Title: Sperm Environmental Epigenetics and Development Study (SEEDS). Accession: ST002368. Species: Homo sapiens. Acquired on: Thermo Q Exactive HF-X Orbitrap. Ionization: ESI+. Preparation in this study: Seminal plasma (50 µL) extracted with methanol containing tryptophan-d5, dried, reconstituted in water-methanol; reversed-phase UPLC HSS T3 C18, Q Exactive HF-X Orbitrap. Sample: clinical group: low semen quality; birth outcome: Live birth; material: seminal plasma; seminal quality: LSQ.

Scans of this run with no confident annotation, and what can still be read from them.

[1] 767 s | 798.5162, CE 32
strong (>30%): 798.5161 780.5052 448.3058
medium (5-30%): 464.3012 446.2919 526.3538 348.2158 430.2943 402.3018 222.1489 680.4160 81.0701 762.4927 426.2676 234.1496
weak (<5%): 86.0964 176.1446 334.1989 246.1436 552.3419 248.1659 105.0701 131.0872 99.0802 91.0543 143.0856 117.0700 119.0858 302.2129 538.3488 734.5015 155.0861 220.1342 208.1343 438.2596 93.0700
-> Precursor loses H2O to 780.5052. Low-mass fragments fit 86.0964 C5H12N+, 81.0701 C6H9+.

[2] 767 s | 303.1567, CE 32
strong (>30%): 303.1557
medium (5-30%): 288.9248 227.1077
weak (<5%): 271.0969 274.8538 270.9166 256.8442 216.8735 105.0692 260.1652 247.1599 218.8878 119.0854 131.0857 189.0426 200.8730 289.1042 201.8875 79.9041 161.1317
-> The ion is C16H24NaO4+. Another ion of the same compound would help confirm this.

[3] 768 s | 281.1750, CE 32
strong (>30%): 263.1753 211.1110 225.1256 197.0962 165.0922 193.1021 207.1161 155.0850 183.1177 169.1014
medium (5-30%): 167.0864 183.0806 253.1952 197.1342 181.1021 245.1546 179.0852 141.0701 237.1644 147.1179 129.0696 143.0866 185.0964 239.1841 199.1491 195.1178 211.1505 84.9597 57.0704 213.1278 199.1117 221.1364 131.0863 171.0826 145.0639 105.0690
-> Ion formula probably C16H25O4+. Estimated probability 0.59.
Annotated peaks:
- m/z 245.1546 C16H21O2+ (2 H2O lost)
- m/z 213.1278 C15H17O+ (CH8O3 lost)
- m/z 199.1491 C15H19+ (CH6O4 lost)
- m/z 199.1117 C14H15O+ (C2H10O3 lost)
- m/z 197.0962 C14H13O+ (C2H12O3 lost)
- m/z 195.1178 C15H15+ (CH10O4 lost)
- m/z 193.1021 C15H13+ (CH12O4 lost)
- m/z 185.0964 C13H13O+ (C3H12O3 lost)
- m/z 183.1177 C14H15+ (C2H10O4 lost)
- m/z 183.0806 C13H11O+ (C3H14O3 lost)
- m/z 181.1021 C14H13+ (C2H12O4 lost)
- m/z 179.0852 C14H11+ (C2H14O4 lost)
- m/z 169.1014 C13H13+ (C3H12O4 lost)
- m/z 167.0864 C13H11+ (C3H14O4 lost)
- m/z 165.0922 C10H13O2+ (C6H12O2 lost)
- m/z 147.1179 C11H15+ (C5H10O4 lost)
- m/z 143.0866 C11H11+ (C5H14O4 lost)
- m/z 141.0701 C11H9+ (C5H16O4 lost)
- m/z 131.0863 C10H11+ (C6H14O4 lost)
- m/z 129.0696 C10H9+ (C6H16O4 lost)
- m/z 105.0690 C8H9+ (C8H16O4 lost)
- m/z 57.0704 C4H9+
Possible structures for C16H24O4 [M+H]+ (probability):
- C=CC=C1CCC(CO)(CO)C(=CC=C)C1(CO)CO: 0.05
- C=CC=C1CC(=CC=C)C(CO)(CO)CC1(CO)CO: 0.05
- something else: 0.90

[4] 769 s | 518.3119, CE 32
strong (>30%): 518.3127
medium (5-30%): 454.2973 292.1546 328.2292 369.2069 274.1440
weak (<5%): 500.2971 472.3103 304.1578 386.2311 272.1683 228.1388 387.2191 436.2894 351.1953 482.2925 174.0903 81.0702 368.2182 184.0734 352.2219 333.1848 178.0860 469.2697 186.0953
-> Precursor loses 2 H2O to 482.2925, CH2O2 + H2O to 454.2973. Low-mass fragments fit 81.0702 C6H9+.

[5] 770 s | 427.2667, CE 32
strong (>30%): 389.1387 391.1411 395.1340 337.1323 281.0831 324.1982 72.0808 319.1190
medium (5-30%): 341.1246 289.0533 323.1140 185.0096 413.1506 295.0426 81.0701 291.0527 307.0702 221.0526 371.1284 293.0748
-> Low-mass fragments fit 81.0701 C6H9+, 72.0808 C4H10N+. The spectrum may be mixed.

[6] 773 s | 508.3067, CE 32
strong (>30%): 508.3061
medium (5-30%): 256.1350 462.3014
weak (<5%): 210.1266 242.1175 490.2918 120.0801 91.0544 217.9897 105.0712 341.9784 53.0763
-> Precursor loses CH2O2 to 462.3014. Low-mass fragments fit 91.0544 C7H7+. Possible markers: 91.0544 (benzyl or tropylium).

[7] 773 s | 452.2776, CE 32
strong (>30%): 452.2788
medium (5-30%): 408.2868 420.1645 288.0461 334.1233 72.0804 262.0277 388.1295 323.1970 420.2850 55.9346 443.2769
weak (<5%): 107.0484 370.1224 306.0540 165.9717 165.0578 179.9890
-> The ion is C26H39NNaO4+. Another ion of the same compound would help confirm this. The spectrum may be mixed.

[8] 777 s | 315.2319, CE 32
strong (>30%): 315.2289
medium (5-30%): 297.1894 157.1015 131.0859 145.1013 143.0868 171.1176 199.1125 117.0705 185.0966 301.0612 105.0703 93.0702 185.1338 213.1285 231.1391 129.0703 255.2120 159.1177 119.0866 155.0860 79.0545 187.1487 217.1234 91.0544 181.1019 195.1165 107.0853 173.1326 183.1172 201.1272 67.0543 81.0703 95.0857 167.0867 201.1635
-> Precursor loses C2H4O2 to 255.2120. Low-mass fragments fit 173.1326 C13H17+, 171.1176 C13H15+, 157.1015 C12H13+, 155.0860 C12H11+, 145.1013 C11H13+, 131.0859 C10H11+, 129.0703 C10H9+, 117.0705 C9H9+, 107.0853 C8H11+, 105.0703 C8H9+, 95.0857 C7H11+, 93.0702 C7H9+, 91.0544 C7H7+, 81.0703 C6H9+, 79.0545 C6H7+, 67.0543 C5H7+. Possible markers: 91.0544 (benzyl or tropylium).

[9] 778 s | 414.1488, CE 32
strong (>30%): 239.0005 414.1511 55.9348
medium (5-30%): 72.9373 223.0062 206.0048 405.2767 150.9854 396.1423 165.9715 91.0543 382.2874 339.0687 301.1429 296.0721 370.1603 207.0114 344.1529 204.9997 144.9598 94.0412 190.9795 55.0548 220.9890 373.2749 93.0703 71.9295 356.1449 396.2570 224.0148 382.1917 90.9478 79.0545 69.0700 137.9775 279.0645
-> Reads as iron adduct ion (FeC14H34N2O6S+). Estimated probability 0.55.

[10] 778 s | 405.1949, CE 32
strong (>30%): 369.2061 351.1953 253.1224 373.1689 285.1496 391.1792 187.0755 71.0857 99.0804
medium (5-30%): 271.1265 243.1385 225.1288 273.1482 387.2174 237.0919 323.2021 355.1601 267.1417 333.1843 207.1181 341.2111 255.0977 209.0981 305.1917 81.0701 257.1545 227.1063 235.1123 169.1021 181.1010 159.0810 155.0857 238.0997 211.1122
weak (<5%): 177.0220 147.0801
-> Reads as calcium adduct ion (CaC18H36NO4Cl+). Estimated probability 0.57. The spectrum may be mixed.

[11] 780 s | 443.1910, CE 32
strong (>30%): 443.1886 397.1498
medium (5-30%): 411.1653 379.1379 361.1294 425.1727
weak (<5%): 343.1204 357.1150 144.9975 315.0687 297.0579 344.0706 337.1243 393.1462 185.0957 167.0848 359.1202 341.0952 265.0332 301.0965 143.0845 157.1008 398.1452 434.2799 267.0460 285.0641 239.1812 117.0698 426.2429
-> Precursor loses CH4O to 411.1653, C2H6O to 397.1498.

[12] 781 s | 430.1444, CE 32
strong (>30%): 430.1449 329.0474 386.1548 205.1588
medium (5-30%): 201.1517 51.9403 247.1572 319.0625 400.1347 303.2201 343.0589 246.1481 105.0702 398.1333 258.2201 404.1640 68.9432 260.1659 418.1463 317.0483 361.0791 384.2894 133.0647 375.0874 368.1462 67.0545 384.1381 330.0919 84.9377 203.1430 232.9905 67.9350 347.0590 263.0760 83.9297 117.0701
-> Precursor loses CH2O to 400.1347, CO2 to 386.1548. Low-mass fragments fit 117.0701 C9H9+, 105.0702 C8H9+, 67.0545 C5H7+. The spectrum may be mixed.

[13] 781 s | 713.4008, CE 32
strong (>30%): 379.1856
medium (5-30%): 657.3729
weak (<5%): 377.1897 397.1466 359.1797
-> Not annotated.

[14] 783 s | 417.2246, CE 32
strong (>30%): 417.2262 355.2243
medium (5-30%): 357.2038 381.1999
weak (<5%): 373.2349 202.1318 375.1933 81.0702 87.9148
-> The ion is C22H34NaO6+. This scan alone may not settle the call. Estimated probability 0.92.
Annotated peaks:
- m/z 417.2262 C22H34NaO6+ (precursor)
- m/z 357.2038 C20H30NaO4+ (C2H4O2 lost)
- m/z 355.2243 C21H32NaO3+ (CH2O3 lost)
Possible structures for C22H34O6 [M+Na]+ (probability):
- CC(=O)OCC1=CC(O)C2C(C)(C)CCCC2(C)C12CCC(C)(CC(=O)O)O2: 0.06
- CC(=O)OCC1=CCC2C(C)(CO)CCCC2(C)C12CCC(C)(CC(=O)O)O2 (in silico): 0.06
- something else: 0.88

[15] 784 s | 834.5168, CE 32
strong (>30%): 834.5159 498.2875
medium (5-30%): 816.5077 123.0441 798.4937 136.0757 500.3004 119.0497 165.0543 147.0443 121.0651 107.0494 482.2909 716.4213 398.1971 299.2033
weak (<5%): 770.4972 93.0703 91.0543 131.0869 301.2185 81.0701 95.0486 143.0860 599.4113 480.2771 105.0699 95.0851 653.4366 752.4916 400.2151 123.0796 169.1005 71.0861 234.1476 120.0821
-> Precursor loses H2O to 816.5077. Low-mass fragments fit 143.0860 C11H11+, 136.0757 C8H10NO+, 123.0441 C7H7O2+, 121.0651 C8H9O+, 107.0494 C7H7O+, 105.0699 C8H9+, 95.0851 C7H11+, 93.0703 C7H9+, 91.0543 C7H7+, 81.0701 C6H9+, 71.0861 C5H11+. Possible markers: 136.0757 (tyrosine immonium).

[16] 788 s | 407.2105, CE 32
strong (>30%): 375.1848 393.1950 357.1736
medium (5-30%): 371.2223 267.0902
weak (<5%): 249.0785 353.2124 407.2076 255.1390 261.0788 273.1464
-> Reads as metal adduct ion. Estimated probability 0.52.
